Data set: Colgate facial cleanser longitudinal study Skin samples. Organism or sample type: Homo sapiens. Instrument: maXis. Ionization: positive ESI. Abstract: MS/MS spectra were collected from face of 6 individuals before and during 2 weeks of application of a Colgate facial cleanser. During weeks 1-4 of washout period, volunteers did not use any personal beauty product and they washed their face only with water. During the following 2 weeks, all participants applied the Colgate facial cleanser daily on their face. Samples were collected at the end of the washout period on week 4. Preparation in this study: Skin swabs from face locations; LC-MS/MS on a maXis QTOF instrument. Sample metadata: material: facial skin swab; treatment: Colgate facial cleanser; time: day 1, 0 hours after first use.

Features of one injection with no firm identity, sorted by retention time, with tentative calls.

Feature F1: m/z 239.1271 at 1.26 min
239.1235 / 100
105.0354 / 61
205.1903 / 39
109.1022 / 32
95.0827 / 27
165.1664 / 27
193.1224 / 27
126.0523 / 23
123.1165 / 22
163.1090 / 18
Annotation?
Neutral losses: CH2O2 to 193.1224. By mass alone: 123.1165 C9H15+, 109.1022 C8H13+.

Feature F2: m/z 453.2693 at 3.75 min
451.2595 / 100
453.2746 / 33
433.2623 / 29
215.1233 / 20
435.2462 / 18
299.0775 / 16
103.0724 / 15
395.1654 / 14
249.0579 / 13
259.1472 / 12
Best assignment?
Tentative composition C21H41O10+. A better scan would help confirm this. Much of the strong signal is not assigned to this ion.

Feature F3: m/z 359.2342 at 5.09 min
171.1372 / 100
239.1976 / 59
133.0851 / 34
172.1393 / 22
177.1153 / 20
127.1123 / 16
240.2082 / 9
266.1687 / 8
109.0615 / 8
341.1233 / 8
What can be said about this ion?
By mass alone: 127.1123 C8H15O+.
